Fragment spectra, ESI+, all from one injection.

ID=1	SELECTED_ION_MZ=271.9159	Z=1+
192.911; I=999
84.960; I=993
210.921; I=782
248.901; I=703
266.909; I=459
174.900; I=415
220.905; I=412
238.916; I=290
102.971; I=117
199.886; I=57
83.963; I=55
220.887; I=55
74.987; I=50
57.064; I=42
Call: Likely inorganic or metal-containing ion. Observed at 0.1 min.

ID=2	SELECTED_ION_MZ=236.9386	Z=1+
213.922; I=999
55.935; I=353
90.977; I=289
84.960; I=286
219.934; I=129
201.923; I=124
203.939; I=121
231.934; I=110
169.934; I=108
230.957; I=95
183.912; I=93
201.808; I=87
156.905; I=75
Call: Likely inorganic or metal-containing ion. Observed at 0.1 min.

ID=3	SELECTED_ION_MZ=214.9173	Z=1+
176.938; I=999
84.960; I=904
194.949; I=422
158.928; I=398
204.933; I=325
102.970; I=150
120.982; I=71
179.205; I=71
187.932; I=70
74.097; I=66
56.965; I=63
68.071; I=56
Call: Likely inorganic or metal-containing ion. Observed at 0.2 min.

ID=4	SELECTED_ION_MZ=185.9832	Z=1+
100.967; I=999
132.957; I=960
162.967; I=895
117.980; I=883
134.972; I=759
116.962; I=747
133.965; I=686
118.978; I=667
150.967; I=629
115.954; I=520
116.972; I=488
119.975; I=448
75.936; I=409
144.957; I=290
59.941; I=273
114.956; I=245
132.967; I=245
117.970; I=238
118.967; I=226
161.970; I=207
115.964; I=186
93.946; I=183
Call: Likely inorganic or metal-containing ion. Observed at 0.2 min.

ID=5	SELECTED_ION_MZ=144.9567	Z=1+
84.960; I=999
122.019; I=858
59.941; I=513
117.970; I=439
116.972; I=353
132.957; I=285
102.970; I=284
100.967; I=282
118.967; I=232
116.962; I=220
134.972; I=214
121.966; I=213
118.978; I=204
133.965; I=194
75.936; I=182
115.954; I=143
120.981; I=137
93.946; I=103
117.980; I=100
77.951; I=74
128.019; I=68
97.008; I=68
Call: Likely inorganic or metal-containing ion. Observed at 0.2 min.

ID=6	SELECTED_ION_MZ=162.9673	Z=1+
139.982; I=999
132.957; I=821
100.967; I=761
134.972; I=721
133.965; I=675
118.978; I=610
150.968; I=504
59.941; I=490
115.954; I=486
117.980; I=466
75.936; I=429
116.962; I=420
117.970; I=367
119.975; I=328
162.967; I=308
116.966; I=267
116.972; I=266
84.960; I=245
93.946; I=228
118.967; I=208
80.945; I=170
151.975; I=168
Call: Likely inorganic or metal-containing ion. Observed at 0.2 min.

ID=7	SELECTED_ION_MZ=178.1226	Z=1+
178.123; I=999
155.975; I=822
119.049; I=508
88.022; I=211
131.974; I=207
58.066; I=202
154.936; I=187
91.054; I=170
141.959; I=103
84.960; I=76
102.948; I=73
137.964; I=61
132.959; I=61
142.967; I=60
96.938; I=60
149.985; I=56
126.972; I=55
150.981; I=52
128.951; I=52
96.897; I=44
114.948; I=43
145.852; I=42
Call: Composition C11H16NO+; not identified further. This scan alone may not settle the call. Observed at 0.3 min.

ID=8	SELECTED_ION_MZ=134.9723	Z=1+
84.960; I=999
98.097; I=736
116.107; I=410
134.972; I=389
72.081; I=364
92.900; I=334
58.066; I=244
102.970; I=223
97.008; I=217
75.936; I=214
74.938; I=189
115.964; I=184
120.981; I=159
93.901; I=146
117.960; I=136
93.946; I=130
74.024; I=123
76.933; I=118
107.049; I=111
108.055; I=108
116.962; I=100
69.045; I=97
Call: Likely inorganic or metal-containing ion. This scan alone may not settle the call. Observed at 0.3 min.

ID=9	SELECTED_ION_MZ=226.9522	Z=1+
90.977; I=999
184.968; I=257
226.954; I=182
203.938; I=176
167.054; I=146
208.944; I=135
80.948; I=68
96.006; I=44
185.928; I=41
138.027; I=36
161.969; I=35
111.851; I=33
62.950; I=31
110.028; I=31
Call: Likely inorganic or metal-containing ion. Observed at 0.3 min.

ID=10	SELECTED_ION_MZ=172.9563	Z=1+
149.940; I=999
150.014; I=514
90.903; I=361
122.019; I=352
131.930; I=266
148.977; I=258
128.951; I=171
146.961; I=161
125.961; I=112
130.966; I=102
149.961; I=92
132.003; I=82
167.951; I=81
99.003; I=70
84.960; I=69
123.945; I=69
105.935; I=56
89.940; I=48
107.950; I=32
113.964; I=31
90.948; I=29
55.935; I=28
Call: Likely inorganic or metal-containing ion. Observed at 0.3 min.

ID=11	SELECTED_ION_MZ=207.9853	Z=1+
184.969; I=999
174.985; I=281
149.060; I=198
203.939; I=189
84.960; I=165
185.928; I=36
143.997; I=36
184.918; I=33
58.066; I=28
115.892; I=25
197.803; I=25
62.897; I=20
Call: Likely inorganic or metal-containing ion. Observed at 0.3 min.

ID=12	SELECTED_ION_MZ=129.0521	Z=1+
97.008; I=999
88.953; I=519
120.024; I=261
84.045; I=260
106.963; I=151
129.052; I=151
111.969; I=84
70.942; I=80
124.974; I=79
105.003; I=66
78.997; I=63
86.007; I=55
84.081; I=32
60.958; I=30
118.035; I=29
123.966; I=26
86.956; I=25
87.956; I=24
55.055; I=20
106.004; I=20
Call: Best ion formula, uncertain: C4H10NaO3+. The call may need more than this one scan. Some main peaks are unassigned, so the spectrum may be mixed. Observed at 0.3 min.

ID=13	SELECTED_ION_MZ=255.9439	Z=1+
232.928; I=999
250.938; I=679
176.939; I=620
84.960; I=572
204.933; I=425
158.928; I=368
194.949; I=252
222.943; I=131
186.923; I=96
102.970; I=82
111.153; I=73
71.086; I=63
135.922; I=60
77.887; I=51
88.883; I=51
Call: Likely inorganic or metal-containing ion. Observed at 0.4 min.

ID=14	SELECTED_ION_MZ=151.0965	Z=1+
89.060; I=999 <C4H9O2+>
122.019; I=305
128.019; I=273
100.024; I=135
99.003; I=85
105.003; I=83
59.073; I=65
146.030; I=62
118.035; I=51
132.003; I=30
58.066; I=27
107.960; I=23
86.993; I=22
107.070; I=20
Call: [M+H]+ of C6H14O4, probably Triethylene glycol, OCCOCCOCCO. Likely class: Organooxygen compounds. Observed at 0.4 min.
Candidates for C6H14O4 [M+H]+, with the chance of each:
- 0.73 Triethylene glycol, OCCOCCOCCO
- 0.27 none of these

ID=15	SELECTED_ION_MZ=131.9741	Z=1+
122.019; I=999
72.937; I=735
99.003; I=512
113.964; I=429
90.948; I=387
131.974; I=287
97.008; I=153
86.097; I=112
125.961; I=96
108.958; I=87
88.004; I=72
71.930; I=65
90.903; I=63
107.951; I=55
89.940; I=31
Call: Likely inorganic or metal-containing ion. Observed at 0.6 min.

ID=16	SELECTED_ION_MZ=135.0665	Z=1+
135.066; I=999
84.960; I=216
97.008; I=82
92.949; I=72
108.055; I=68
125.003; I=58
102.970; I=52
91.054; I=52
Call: Neutral losses: HCN to 108.055. Observed at 0.7 min.

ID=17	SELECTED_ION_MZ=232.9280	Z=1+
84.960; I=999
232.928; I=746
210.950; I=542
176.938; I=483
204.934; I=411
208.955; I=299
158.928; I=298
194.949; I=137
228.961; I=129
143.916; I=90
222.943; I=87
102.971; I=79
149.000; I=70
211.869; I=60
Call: Likely inorganic or metal-containing ion. Observed at 0.7 min.

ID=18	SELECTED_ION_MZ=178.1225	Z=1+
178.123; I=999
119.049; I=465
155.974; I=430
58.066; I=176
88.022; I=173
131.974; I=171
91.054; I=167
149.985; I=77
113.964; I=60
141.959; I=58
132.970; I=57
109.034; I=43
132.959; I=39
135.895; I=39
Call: Composition C11H16NO+; not identified further. Observed at 0.9 min.

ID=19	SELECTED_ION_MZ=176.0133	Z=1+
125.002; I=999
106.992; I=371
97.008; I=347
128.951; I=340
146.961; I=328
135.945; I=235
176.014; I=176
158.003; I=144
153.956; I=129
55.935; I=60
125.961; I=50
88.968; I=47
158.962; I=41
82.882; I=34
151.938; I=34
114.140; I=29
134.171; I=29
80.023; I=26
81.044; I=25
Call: Likely inorganic or metal-containing ion. This scan alone may not settle the call. Observed at 1.0 min.

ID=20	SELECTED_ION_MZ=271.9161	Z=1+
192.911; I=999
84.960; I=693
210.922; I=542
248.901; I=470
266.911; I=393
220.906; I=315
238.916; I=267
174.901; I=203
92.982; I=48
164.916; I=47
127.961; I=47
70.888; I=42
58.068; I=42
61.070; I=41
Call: Likely inorganic or metal-containing ion. Observed at 1.1 min.

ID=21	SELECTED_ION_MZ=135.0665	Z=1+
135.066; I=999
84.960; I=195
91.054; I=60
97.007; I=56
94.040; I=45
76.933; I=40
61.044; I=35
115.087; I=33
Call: Best ion formula, uncertain: C6H7N4+. Observed at 1.2 min.

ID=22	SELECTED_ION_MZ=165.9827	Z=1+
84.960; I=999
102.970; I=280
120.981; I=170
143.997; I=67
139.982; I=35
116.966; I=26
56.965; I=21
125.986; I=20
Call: Likely inorganic or metal-containing ion. Observed at 1.2 min.

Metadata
Instrument: Q Exactive
Run type: blank
Method: Kinetex 2.6 um C18
Project: NIST Standard Reference Material Human Serum - Column Comparability
Keywords: GNPS, NIST, Serum, Chromatography
Accession: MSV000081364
